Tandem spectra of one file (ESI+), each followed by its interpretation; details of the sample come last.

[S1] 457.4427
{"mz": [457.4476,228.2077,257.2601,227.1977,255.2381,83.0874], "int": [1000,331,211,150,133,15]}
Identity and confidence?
Best ion formula, uncertain: C28H58NO3+. The selected precursor is its M+1 isotope peak. RT 33.3 min.

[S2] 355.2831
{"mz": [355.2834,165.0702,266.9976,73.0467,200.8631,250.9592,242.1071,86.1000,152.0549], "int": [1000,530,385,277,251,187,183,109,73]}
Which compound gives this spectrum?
Best ion formula, uncertain: C21H39O4+. RT 33.3 min.

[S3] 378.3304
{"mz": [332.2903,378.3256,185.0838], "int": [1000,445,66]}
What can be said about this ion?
Best ion formula, uncertain: C22H45NNaO2+. This ion alone may not settle the call. (p = 0.86). RT 33.4 min.
Annotated peaks: 332.2903 C20H39NNaO+

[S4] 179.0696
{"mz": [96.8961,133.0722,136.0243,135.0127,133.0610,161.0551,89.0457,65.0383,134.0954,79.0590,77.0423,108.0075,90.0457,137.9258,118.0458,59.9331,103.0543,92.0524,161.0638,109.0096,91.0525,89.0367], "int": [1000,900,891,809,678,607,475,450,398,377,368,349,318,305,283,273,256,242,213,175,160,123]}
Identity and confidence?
The ion is C10H11O3+. May be an in-source fragment. RT 33.4 min.

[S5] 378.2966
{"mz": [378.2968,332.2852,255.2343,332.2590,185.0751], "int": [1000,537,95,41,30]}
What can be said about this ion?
The ion is C21H41NNaO3+. This ion alone may not settle the call. RT 33.4 min.

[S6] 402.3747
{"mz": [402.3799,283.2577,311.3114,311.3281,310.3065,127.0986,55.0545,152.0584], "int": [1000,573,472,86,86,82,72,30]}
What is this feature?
Losses from the precursor: C3H9NO2 to 311.3114. Low-mass fragments fit 55.0545 C4H7+. RT 33.4 min.

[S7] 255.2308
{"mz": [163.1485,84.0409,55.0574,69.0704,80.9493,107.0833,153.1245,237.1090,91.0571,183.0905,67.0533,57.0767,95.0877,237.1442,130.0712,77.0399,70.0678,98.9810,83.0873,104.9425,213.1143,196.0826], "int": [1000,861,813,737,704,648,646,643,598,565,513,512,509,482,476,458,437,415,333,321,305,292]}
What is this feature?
Best ion formula, uncertain: C16H31O2+. Much of the strong signal is not assigned to this ion. RT 33.6 min.

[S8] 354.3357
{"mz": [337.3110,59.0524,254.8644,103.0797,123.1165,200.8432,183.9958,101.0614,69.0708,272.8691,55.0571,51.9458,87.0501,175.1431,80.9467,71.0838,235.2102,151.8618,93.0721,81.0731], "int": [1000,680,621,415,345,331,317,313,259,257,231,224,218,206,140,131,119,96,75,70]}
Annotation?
Best ion formula, uncertain: C22H44NO2+. RT 33.6 min.

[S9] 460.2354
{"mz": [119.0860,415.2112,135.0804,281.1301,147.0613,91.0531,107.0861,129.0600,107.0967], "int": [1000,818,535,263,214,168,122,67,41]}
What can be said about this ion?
Low-mass fragments fit 119.0860 C9H11+, 107.0861 C8H11+. RT 33.7 min.

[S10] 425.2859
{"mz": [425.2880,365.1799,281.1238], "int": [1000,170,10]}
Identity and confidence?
Best ion formula, uncertain: C22H42NaO6+. This ion alone may not settle the call. RT 33.8 min.

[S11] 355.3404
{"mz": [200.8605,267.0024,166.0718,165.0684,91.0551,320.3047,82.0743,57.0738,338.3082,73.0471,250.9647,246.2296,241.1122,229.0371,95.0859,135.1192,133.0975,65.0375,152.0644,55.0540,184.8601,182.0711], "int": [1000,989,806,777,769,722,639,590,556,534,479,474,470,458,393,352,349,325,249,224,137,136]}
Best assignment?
Best ion formula, uncertain: C22H44NO2+. The selected precursor is its M+1 isotope peak. RT 33.8 min.

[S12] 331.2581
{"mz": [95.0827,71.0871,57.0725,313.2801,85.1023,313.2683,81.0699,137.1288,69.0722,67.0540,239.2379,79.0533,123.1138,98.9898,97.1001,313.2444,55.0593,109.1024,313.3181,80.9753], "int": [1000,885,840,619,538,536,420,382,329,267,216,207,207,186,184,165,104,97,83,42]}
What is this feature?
Low-mass fragments fit 97.1001 C7H13+, 85.1023 C6H13+, 81.0699 C6H9+, 67.0540 C5H7+. RT 34.0 min.

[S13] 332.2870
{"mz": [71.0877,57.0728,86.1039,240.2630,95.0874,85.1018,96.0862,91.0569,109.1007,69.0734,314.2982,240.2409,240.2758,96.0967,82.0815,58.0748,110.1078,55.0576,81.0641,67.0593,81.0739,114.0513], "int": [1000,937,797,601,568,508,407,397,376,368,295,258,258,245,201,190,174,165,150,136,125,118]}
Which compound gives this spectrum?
Low-mass fragments fit 109.1007 C8H13+, 85.1018 C6H13+. RT 34.0 min.

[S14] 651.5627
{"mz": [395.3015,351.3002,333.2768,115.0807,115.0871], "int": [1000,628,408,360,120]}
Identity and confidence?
Low-mass fragments fit 115.0871 C5H11N2O+. Candidate ion formulas, none certain: C39H75N2O5+, score 0.10. RT 34.1 min.

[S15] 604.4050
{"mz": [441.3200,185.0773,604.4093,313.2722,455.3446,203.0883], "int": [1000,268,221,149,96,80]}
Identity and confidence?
Best ion formula, uncertain: C31H58NO10+. RT 34.1 min.
Annotated peaks: 313.2722 C19H37O3+ | 441.3200 C25H45O6+ | 604.4093 C31H58NO10+ (precursor)

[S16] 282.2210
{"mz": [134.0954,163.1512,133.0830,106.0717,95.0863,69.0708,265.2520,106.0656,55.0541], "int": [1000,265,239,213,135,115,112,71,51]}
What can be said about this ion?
[M+H]+ of C20H27N; best candidate, uncertain: DBDPA, CC(C)(C)c1ccc(Nc2ccc(C(C)(C)C)cc2)cc1. (p = 0.51). RT 34.1 min.
Annotated peaks: 55.0541 C4H7+ | 69.0708 C5H9+ | 95.0863 C7H11+ | 106.0656 C7H8N+ | 134.0954 C9H12N+
Possible structures for C20H27N [M+H]+ (probability): DBDPA, CC(C)(C)c1ccc(Nc2ccc(C(C)(C)C)cc2)cc1 0.51 | other 0.49

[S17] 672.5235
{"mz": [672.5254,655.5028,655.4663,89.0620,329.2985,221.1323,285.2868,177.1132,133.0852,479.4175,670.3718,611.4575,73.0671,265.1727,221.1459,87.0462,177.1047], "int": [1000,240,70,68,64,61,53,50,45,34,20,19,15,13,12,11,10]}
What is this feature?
Best ion formula, uncertain: C34H74NO11+. (p = 0.61). RT 34.2 min.
Annotated peaks: 133.0852 C6H13O3+ | 177.1132 C8H17O4+ | 221.1323 C17H17+ | 655.5028 C34H71O11+ | 672.5254 C34H74NO11+ (precursor)
Possible structures for C34H70O11 [M+NH4]+ (probability): CCCCCCCCCCCCCCOCCOCCOCCOCCOCCOCCOCCOCCOCCOCCO 0.17 | other 0.83

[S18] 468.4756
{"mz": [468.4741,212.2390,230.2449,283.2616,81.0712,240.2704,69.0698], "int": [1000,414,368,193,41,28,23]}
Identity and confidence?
The ion is C30H62NO2+. A better scan would help confirm this. RT 34.2 min.

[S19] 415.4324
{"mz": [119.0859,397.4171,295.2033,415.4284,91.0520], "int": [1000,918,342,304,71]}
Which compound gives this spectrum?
Best ion formula, uncertain: C26H56NO2+. The selected precursor is its M+1 isotope peak. RT 34.3 min.

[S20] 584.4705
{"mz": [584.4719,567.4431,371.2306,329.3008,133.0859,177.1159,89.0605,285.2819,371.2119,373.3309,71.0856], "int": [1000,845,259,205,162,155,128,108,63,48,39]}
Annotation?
C30H66NO9+; most likely C30H62O9 as [M+NH4]+. No structure assigned. Likely class: Organooxygen compounds. (p = 0.87). RT 34.3 min.
Annotated peaks: 71.0856 C5H11+ | 89.0605 C4H9O2+ | 133.0859 C6H13O3+ | 177.1159 C11H15NO+• | 567.4431 C30H63O9+ | 584.4719 C30H66NO9+ (precursor)
Possible structures for C30H62O9 [M+NH4]+ (probability): CCCCCCCCCCCCCCOCCOCCOCCOCCOCCOCCOCCOCCO 0.51 | other 0.49

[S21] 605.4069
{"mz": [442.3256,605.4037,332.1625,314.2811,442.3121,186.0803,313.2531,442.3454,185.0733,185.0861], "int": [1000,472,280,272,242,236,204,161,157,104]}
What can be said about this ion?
Best ion formula, uncertain: C31H58NO10+. The selected precursor is its M+1 isotope peak. RT 34.3 min.

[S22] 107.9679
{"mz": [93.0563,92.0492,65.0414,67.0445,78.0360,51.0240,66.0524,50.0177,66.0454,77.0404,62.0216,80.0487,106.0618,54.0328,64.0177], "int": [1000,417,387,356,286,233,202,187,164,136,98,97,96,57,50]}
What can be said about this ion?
Unassigned. RT 34.4 min.

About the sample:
Source given for the study: vinegar
Instrument: Agilent 5977B,  TripleTOF5600
Material: commercial vinegar
Data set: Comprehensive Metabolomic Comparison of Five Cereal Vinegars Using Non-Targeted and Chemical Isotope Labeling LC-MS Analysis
